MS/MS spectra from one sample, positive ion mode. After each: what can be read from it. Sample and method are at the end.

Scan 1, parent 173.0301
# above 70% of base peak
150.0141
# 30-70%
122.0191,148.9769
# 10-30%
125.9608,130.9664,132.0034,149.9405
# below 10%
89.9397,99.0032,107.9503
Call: Reads as inorganic or metal-containing ion. (p = 0.80). Retention time: 4.3 min.

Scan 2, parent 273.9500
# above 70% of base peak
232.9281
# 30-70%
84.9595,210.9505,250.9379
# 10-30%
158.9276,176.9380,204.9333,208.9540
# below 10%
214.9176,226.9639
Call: Reads as inorganic or metal-containing ion. (p = 0.80). Retention time: 4.4 min.

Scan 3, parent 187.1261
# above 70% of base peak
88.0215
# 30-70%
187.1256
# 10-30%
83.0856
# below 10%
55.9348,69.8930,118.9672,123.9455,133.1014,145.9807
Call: [M+H]+ of C9H18N2S; best candidate, uncertain: 3-cyclohexyl-1,1-dimethylthiourea, CN(C)C(=S)NC1CCCCC1. This scan alone may not settle the call. (p = 0.53). Retention time: 4.4 min.
Peak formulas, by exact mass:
  187.1256: C9H19N2S+ (precursor)
  88.0215: C3H6NS+ (C6H13N lost)
  83.0856: C6H11+
Chance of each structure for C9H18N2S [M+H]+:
  53% 3-cyclohexyl-1,1-dimethylthiourea, CN(C)C(=S)NC1CCCCC1
  47% something else

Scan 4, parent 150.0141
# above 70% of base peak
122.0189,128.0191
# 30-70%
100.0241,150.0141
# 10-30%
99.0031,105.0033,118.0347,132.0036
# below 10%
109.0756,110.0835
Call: Losses from the precursor: H2O to 132.0036, CO to 122.0189. No formula scored well. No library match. Retention time: 4.5 min.

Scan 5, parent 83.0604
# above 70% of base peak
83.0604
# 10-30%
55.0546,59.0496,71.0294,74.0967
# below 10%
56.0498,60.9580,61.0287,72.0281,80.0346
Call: Ion formula C4H7N2+; adduct and structure open. This scan alone may not settle the call. Retention time: 4.5 min.

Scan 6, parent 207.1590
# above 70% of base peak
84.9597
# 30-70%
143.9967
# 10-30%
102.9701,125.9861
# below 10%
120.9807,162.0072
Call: Best ion formula, uncertain: C10H23O4+. The call may need more than this one scan. Some main peaks are unassigned, so the spectrum may be mixed. Retention time: 4.5 min.

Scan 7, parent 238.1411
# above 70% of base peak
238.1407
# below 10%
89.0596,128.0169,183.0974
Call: Best ion formula, uncertain: C11H21NNaO3+. Retention time: 4.5 min.

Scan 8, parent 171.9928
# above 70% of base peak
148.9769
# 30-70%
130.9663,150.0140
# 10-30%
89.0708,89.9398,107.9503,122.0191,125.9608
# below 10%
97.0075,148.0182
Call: Reads as inorganic or metal-containing ion. (p = 0.80). Retention time: 4.6 min.

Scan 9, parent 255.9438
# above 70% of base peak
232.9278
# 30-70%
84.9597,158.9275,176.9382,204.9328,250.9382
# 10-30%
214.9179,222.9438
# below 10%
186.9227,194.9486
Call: Reads as inorganic or metal-containing ion. (p = 0.80). Retention time: 4.6 min.

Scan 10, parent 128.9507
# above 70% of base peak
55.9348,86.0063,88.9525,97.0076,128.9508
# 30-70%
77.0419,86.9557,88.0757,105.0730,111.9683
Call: Reads as inorganic or metal-containing ion. This scan alone may not settle the call. (p = 0.78). Retention time: 4.6 min.

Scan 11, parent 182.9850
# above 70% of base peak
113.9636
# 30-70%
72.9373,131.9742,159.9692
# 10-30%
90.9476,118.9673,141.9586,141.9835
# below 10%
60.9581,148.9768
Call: Reads as inorganic or metal-containing ion. (p = 0.80). Retention time: 4.6 min.

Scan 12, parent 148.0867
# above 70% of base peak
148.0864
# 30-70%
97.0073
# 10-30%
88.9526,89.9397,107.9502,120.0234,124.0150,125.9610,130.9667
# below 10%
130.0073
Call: Best ion formula, uncertain: C8H10N3+. Another ion of the same compound would help confirm this. Some main peaks are unassigned, so the spectrum may be mixed. Retention time: 4.6 min.

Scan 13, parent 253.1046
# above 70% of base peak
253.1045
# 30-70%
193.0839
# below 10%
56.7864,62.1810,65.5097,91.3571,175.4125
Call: Ion formula C11H18NaO5+; adduct and structure open. This scan alone may not settle the call. (p = 0.91). Retention time: 4.6 min.
Peak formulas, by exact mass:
  253.1045: C11H18NaO5+ (precursor)
  193.0839: C9H14NaO3+ (C2H4O2 lost)

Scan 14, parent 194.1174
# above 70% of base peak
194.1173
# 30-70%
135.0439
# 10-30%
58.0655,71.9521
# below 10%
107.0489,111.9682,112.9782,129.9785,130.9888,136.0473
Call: Likely formula C11H16NO2 ([M]+, ion C11H16NO2+). (p = 0.81). Retention time: 4.6 min.
Peak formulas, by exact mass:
  194.1173: C11H16NO2+ (precursor)
  135.0439: C8H7O2+ (C3H9N lost)
  58.0655: C3H8N+
Chance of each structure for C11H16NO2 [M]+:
  48% (4-carboxyphenyl)methyl-trimethylazanium, C[N+](C)(C)Cc1ccc(C(=O)O)cc1
  3% (3-carboxyphenyl)methyl-trimethylazanium, C[N+](C)(C)Cc1cccc(C(=O)O)c1
  49% something else

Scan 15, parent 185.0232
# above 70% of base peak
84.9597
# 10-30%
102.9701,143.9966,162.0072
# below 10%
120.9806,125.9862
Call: Probably not a sample metabolite as such: calcium adduct ion, CaC5H9N2O3+. (p = 0.93). Retention time: 4.6 min.

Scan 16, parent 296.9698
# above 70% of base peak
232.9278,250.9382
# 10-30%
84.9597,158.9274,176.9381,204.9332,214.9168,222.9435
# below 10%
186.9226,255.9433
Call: Reads as inorganic or metal-containing ion. (p = 0.80). Retention time: 4.7 min.

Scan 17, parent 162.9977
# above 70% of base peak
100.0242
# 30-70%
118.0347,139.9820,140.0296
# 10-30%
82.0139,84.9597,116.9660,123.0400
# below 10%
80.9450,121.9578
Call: Reads as inorganic or metal-containing ion. This scan alone may not settle the call. (p = 0.78). Retention time: 4.7 min.

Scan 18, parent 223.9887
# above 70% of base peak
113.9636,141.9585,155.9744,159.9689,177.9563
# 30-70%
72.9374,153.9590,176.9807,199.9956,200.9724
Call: Reads as inorganic or metal-containing ion. (p = 0.80). Retention time: 4.8 min.

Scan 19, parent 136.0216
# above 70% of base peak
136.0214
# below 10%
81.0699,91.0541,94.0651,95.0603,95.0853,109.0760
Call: No formula scored well. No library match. Retention time: 4.8 min.

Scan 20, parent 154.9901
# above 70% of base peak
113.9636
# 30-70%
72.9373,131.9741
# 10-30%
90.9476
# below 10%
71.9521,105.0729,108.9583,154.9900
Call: Reads as inorganic or metal-containing ion. (p = 0.80). Retention time: 4.8 min.

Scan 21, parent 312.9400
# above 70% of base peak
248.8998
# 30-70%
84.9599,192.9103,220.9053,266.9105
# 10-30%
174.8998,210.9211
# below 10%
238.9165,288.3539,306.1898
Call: Reads as inorganic or metal-containing ion. (p = 0.80). Retention time: 4.8 min.

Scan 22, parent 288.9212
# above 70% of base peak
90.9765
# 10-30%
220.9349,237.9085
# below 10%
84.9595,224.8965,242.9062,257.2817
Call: Reads as inorganic or metal-containing ion. (p = 0.80). Retention time: 4.8 min.

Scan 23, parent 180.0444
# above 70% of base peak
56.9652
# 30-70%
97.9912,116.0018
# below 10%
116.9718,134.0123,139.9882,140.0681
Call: Probably not a sample metabolite as such: calcium adduct ion, CaC6H10N3O+. (p = 0.94). Retention time: 4.8 min.

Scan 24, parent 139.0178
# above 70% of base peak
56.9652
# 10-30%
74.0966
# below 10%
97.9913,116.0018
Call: Reads as inorganic or metal-containing ion. (p = 0.80). Retention time: 4.8 min.

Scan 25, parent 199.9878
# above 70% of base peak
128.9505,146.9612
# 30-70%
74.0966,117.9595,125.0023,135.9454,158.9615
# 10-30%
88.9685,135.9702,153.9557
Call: Reads as inorganic or metal-containing ion. (p = 0.80). Retention time: 4.8 min.

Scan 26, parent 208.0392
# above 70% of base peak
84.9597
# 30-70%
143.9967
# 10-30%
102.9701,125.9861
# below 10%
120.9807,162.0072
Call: Probably not a sample metabolite as such: calcium adduct ion, CaC7H10N3O2+. (p = 0.80). Retention time: 4.8 min.

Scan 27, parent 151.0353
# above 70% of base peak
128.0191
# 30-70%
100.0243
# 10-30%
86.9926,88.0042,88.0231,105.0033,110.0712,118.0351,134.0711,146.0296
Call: Probably not a sample metabolite as such: magnesium adduct ion, MgC5H7N2O2+. (p = 0.81). Retention time: 4.9 min.

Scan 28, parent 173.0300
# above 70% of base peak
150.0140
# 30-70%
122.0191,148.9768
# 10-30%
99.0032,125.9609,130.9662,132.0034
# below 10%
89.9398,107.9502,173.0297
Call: Reads as inorganic or metal-containing ion. This scan alone may not settle the call. (p = 0.78). Retention time: 5.0 min.

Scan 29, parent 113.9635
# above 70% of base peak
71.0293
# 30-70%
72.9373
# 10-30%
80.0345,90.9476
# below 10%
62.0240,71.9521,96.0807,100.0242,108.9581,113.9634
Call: Probably not a sample metabolite as such: iron adduct ion, FeC2H4NO+. This scan alone may not settle the call. (p = 0.95). Retention time: 5.0 min.

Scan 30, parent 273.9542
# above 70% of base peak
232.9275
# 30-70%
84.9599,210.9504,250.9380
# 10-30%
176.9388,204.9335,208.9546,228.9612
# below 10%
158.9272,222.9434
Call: Reads as inorganic or metal-containing ion. (p = 0.80). Retention time: 5.0 min.

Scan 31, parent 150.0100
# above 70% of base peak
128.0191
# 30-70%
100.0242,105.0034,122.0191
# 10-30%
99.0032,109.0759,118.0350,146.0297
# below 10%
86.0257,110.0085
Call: No formula scored well. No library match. Retention time: 5.0 min.

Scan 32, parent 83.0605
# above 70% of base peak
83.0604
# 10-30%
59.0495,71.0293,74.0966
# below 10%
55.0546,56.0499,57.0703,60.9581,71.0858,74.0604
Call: Best ion formula, uncertain: C4H7N2+. Retention time: 5.0 min.

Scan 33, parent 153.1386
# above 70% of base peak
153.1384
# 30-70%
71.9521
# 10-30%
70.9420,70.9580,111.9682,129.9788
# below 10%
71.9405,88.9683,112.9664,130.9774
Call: Best ion formula, uncertain: C9H17N2+. Another ion of the same compound would help confirm this. Some main peaks are unassigned, so the spectrum may be mixed. Retention time: 5.0 min.

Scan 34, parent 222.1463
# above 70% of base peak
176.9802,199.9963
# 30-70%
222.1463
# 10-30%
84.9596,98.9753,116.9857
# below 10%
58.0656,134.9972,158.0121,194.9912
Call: Ion formula C11H21NNaO2+; adduct and structure open. Another ion of the same compound would help confirm this. Some main peaks are unassigned, so the spectrum may be mixed. Retention time: 5.1 min.

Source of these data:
Source given for the study: food fermentation metagenome
MS platform: Q Exactive
Preparation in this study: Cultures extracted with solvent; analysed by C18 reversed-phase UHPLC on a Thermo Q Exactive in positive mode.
Method: C18 RP-UHPLC positive, Q Exactive
Title: cheese cultures - Jan 2018
Accession: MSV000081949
